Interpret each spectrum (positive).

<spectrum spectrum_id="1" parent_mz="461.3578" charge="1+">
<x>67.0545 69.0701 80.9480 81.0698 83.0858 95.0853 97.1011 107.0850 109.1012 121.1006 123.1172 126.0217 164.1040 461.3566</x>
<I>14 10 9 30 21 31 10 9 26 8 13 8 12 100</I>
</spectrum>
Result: Formula candidates: C24H49N2O6+ (score 0.76, explains 87%). If C24H49N2O6+: fragments: 123.1172 C9H15+, 121.1006 C9H13+, 109.1012 C8H13+, 107.0850 C8H11+, 97.1011 C7H13+, 95.0853 C7H11+, 83.0858 C6H11+, 81.0698 C6H9+, 69.0701 C5H9+, 67.0545 C5H7+. It comes off at 9.0 min.

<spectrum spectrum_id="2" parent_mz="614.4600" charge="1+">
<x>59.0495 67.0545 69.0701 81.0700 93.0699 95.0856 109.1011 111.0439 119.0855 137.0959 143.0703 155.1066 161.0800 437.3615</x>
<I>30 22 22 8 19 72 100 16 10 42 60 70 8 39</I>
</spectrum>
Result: Likely formula C34H60O8 ([M+NH4]+, ion C34H64NO8+). (p = 0.77). It comes off at 8.9 min.
Assigned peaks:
- 59.0495 C3H7O+
- 67.0545 C5H7+
- 69.0701 C5H9+
- 81.0700 C6H9+
- 93.0699 C7H9+
- 95.0856 C7H11+
- 109.1011 C8H13+
- 111.0439 C6H7O2+
- 119.0855 C9H11+
- 137.0959 C9H13O+
- 143.0703 C7H11O3+
- 155.1066 C9H15O2+
- 161.0800 C7H13O4+
- 437.3615 C27H49O4+

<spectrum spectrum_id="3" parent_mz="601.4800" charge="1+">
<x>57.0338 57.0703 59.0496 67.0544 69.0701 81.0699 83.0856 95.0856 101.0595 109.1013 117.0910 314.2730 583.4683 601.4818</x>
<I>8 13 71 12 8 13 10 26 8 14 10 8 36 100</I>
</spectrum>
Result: Likely formula C36H66O5 ([M+Na]+, ion C36H66NaO5+). (p = 0.79). It comes off at 9.1 min.
Assigned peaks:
- 57.0338 C3H5O+
- 57.0703 C4H9+
- 59.0496 C3H7O+
- 67.0544 C5H7+
- 69.0701 C5H9+
- 81.0699 C6H9+
- 83.0856 C6H11+
- 95.0856 C7H11+
- 101.0595 C5H9O2+
- 109.1013 C8H13+
- 117.0910 C6H13O2+
- 583.4683 C36H64NaO4+ (loss of H2O)
- 601.4818 C36H66NaO5+ (precursor)
Structure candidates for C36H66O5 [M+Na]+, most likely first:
- CCCCCC=CCCC(CCCCCCCC(=O)O)OC(CCC=CCCCCC)CCCCCCCC(=O)O, p=0.08
- CCCCCCCCCCCCCC(O)C1CCC(C(O)CCCCCCCCCCCCC2=CC(C)OC2=O)O1 (in silico), p=0.05
- other, p=0.87

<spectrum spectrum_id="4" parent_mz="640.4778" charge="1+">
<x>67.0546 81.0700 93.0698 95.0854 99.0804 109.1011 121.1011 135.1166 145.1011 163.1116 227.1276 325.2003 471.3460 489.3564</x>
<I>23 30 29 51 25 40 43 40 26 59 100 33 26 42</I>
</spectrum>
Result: Best ion formula, uncertain: C36H66NO8+. (p = 0.69). It comes off at 8.9 min.
Assigned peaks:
- 67.0546 C5H7+
- 81.0700 C6H9+
- 93.0698 C7H9+
- 95.0854 C7H11+
- 99.0804 C6H11O+
- 109.1011 C8H13+
- 121.1011 C9H13+
- 135.1166 C10H15+
- 145.1011 C11H13+
- 163.1116 C11H15O+
- 227.1276 C12H19O4+
- 325.2003 C18H29O5+

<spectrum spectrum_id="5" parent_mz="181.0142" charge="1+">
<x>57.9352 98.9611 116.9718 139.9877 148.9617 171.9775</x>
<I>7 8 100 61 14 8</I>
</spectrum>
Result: Likely inorganic or metal-containing ion. (p = 0.80). It comes off at 9.0 min.

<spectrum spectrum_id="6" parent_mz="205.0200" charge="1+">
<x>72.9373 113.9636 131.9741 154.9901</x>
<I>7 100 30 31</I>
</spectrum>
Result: Likely inorganic or metal-containing ion. (p = 0.80). It comes off at 8.9 min.

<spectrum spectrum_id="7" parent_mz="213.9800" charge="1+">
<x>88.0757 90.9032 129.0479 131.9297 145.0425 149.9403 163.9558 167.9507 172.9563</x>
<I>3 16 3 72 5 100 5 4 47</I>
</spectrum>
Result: Likely inorganic or metal-containing ion. (p = 0.80). It comes off at 8.9 min.

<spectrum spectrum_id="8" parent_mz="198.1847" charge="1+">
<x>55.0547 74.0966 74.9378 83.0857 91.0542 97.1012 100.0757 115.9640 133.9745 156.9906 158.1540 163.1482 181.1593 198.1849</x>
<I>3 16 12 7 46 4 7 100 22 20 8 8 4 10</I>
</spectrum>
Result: The ion is C12H24NO+. Much of the strong signal is not assigned to this ion. It comes off at 9.1 min.

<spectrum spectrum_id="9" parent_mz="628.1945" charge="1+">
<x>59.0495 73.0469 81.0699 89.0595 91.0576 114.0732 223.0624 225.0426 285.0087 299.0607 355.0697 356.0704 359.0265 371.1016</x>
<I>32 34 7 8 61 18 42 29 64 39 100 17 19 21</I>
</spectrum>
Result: Likely siloxane background ion. (p = 0.95). It comes off at 8.9 min.

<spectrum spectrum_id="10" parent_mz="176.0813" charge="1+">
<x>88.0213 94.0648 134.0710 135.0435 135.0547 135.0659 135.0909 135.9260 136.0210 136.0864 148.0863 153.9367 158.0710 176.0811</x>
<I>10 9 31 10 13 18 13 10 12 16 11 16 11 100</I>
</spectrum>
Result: The ion is C9H10N3O+. It comes off at 8.9 min.

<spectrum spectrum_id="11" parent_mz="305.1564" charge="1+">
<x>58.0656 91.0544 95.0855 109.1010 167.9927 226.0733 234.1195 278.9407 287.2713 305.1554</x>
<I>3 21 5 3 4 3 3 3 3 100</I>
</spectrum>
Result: By mass alone: 109.1010 C8H13+, 95.0855 C7H11+, 91.0544 C7H7+, 58.0656 C3H8N+. Commonly read as 91.0544 (benzyl or tropylium), though other structures fit. It comes off at 9.0 min.

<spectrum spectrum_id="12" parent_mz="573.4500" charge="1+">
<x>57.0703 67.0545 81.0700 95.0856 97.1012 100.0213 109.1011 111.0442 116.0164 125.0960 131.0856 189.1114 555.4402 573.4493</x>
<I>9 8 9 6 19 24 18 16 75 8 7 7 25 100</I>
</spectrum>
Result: Precursor loses H2O to 555.4402. By mass alone: 131.0856 C10H11+, 125.0960 C8H13O+, 111.0442 C6H7O2+, 109.1011 C8H13+, 97.1012 C7H13+, 95.0856 C7H11+, 81.0700 C6H9+, 67.0545 C5H7+, 57.0703 C4H9+. It comes off at 8.9 min.

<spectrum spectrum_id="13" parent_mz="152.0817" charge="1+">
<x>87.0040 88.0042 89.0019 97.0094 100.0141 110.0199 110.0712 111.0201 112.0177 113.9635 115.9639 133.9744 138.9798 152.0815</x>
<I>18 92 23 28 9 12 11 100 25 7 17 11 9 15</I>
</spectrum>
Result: Best ion formula, uncertain: C7H10N3O+. This spectrum alone may not be enough to confirm it. Much of the strong signal is not assigned to this ion. It comes off at 9.0 min.

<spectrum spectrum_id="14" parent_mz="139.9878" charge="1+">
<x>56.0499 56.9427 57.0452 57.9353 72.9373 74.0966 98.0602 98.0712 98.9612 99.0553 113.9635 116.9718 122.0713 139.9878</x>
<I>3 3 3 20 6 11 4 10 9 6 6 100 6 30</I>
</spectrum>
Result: Probably not a sample metabolite as such: nickel adduct ion, NiC4H6N2+. (p = 0.60). It comes off at 9.0 min.

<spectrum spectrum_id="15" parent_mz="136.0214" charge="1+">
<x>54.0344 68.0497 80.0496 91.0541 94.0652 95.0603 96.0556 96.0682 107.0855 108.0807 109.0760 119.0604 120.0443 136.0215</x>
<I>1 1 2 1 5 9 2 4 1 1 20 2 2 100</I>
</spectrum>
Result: Best ion formula, uncertain: C7H6NS+. This spectrum alone may not be enough to confirm it. It comes off at 8.9 min.

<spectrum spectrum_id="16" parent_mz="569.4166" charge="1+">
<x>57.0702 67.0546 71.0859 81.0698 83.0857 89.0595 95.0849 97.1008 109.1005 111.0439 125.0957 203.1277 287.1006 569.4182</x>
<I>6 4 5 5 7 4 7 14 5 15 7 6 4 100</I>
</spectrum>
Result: Best ion formula, uncertain: C34H58NaO5+. This ion alone may not settle the call. (p = 0.80). It comes off at 8.9 min.
Assigned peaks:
- 57.0702 C4H9+
- 67.0546 C5H7+
- 71.0859 C5H11+
- 81.0698 C6H9+
- 83.0857 C6H11+
- 95.0849 C7H11+
- 97.1008 C7H13+
- 109.1005 C8H13+
- 111.0439 C6H7O2+
- 125.0957 C8H13O+
- 203.1277 C10H19O4+
- 569.4182 C34H58NaO5+ (precursor)

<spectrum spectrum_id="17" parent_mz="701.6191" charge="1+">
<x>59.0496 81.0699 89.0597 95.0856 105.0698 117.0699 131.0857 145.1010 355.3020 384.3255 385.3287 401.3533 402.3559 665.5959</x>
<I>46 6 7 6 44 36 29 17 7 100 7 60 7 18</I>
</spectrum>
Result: Best ion formula, uncertain: C44H81N2O4+. (p = 0.64). It comes off at 8.9 min.
Assigned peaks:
- 59.0496 C3H7O+
- 81.0699 C6H9+
- 95.0856 C7H11+
- 105.0698 C8H9+
- 117.0699 C9H9+
- 131.0857 C10H11+
- 145.1010 C11H13+
- 384.3255 C26H42NO+
- 401.3533 C26H45N2O+
- 665.5959 C44H77N2O2+ (loss of 2 H2O)
Structure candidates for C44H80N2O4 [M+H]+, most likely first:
- CCCCCCC(O)CCCCCCCCCCC(=O)NCc1cccc(CNC(=O)CCCCCCCCCCC(O)CCCCCC)c1, p=0.32
- CCCCCCC(O)CCCCCCCCCCC(=O)NCc1ccc(CNC(=O)CCCCCCCCCCC(O)CCCCCC)cc1, p=0.08
- CCC(O)CCCCCCCCCCCCCCC(=O)NCc1cccc(CNC(=O)CCCCCCCCCCCCCCC(O)CC)c1, p=0.03
- CCCC(O)CCCCCCCCCCCCCC(=O)NCc1cccc(CNC(=O)CCCCCCCCCCCCCC(O)CCC)c1, p=0.03
- other, p=0.54

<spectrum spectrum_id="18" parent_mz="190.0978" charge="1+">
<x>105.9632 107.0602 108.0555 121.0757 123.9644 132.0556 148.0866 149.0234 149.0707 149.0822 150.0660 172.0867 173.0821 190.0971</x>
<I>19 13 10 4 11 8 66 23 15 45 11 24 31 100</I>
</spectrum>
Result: Likely formula C10H11N3O ([M+H]+, ion C10H12N3O+). (p = 0.75). It comes off at 8.9 min.
Assigned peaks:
- 107.0602 C6H7N2+ (loss of C4H5NO)
- 108.0555 C5H6N3+ (loss of C5H6O)
- 121.0757 C7H9N2+ (loss of C3H3NO)
- 132.0556 C7H6N3+ (loss of C3H6O)
- 148.0866 C8H10N3+ (loss of C2H2O)
- 149.0707 C8H9N2O+ (loss of C2H3N)
- 150.0660 C7H8N3O+ (loss of C3H4)
- 172.0867 C10H10N3+ (loss of H2O)
- 190.0971 C10H12N3O+ (precursor)
Structure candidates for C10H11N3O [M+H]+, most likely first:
- Cc1cc(C)n2c(=O)cc(C)nc2n1 (in silico), p=0.10
- other, p=0.90

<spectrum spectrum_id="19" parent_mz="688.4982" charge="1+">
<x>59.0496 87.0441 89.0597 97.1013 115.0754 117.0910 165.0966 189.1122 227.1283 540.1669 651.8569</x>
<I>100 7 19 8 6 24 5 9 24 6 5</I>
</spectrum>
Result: Best ion formula, uncertain: C37H70NO10+. It comes off at 8.9 min.
Assigned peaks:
- 59.0496 C3H7O+
- 87.0441 C4H7O2+
- 97.1013 C7H13+
- 115.0754 C6H11O2+
- 117.0910 C6H13O2+
- 189.1122 C9H17O4+
- 227.1283 C12H19O4+

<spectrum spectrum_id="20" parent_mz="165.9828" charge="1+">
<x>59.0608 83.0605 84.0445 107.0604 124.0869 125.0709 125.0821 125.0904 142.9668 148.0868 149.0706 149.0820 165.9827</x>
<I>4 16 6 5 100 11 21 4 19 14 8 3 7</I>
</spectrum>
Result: Not annotated. It comes off at 9.1 min.

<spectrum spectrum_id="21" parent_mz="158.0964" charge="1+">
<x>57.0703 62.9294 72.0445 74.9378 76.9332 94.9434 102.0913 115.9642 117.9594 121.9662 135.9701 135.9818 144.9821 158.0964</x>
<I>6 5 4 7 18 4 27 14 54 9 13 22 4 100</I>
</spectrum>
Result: Likely inorganic or metal-containing ion. (p = 0.80). It comes off at 8.9 min.

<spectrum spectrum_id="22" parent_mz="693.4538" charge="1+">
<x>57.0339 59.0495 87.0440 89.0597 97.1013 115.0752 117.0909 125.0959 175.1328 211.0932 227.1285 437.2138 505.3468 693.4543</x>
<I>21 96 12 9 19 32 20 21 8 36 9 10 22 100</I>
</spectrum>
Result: Best ion formula, uncertain: C37H66NaO10+. It comes off at 8.9 min.
Assigned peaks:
- 57.0339 C3H5O+
- 59.0495 C3H7O+
- 87.0440 C4H7O2+
- 97.1013 C7H13+
- 115.0752 C6H11O2+
- 117.0909 C6H13O2+
- 125.0959 C8H13O+
- 175.1328 C9H19O3+
- 211.0932 C9H16NaO4+
- 227.1285 C12H19O4+
- 437.2138 C21H34NaO8+
- 693.4543 C37H66NaO10+ (precursor)

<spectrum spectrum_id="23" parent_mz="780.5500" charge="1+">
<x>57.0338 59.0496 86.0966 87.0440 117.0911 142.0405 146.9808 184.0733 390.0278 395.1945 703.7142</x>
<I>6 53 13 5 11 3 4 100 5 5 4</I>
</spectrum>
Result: The ion is C42H80NNaO8P+. This scan alone may not settle the call. (p = 0.93). It comes off at 9.0 min.
Assigned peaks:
- 57.0338 C3H5O+
- 59.0496 C3H7O+
- 86.0966 C5H12N+
- 87.0440 C4H7O2+
- 117.0911 C6H13O2+
- 395.1945 C19H33NaO5P+

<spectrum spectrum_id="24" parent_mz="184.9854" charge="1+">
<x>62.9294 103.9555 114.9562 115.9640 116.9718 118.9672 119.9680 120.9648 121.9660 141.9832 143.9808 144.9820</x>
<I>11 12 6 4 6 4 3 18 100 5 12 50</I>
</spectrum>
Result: Likely inorganic or metal-containing ion. (p = 0.80). It comes off at 9.0 min.

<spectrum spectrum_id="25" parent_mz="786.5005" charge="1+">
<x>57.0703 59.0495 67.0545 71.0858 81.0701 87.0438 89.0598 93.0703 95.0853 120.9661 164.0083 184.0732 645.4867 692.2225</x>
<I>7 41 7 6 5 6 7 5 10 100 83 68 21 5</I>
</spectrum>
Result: Best ion formula, uncertain: C43H74NNaO8P+. (p = 0.59). It comes off at 8.9 min.
Assigned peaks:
- 57.0703 C4H9+
- 59.0495 C3H7O+
- 67.0545 C5H7+
- 71.0858 C5H11+
- 81.0701 C6H9+
- 87.0438 C4H7O2+
- 93.0703 C7H9+
- 95.0853 C7H11+
- 164.0083 C2H8NNaO4P+

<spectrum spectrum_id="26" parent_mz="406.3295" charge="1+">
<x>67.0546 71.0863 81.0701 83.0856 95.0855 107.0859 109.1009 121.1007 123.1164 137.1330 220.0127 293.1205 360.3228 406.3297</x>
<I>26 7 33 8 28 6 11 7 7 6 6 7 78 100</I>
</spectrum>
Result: By mass alone: 137.1330 C10H17+, 123.1164 C9H15+, 121.1007 C9H13+, 109.1009 C8H13+, 107.0859 C8H11+, 95.0855 C7H11+, 83.0856 C6H11+, 81.0701 C6H9+, 67.0546 C5H7+. It comes off at 8.9 min.

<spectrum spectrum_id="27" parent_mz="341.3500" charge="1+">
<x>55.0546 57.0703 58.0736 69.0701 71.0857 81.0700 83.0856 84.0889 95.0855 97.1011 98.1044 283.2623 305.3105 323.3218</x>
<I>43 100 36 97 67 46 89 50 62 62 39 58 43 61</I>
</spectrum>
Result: By mass alone: 97.1011 C7H13+, 95.0855 C7H11+, 83.0856 C6H11+, 81.0700 C6H9+, 71.0857 C5H11+, 69.0701 C5H9+, 57.0703 C4H9+, 55.0546 C4H7+. It comes off at 9.1 min.

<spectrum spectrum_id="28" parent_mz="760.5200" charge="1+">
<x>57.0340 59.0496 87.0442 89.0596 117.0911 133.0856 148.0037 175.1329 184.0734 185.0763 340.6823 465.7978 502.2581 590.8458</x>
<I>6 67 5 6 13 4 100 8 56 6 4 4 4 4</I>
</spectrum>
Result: By mass alone: 117.0911 C6H13O2+, 89.0596 C4H9O2+, 59.0496 C3H7O+, 57.0340 C3H5O+. It comes off at 9.0 min.

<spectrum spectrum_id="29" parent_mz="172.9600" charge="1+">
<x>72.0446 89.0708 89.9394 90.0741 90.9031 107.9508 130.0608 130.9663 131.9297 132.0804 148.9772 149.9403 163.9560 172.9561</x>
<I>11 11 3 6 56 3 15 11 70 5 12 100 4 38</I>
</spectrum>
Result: Likely inorganic or metal-containing ion. This scan alone may not settle the call. (p = 0.78). It comes off at 9.0 min.

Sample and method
Sample origin: Mus musculus
Instrument: Q Exactive
This injection: strain: C57BL/6N; health: healthy; treatment: control (no sleep deprivation); material: serum; method: C18 reverse phase, positive mode, Q Exactive; extract: methanol-water (4:1)
Data set: ONR Primary - plasma
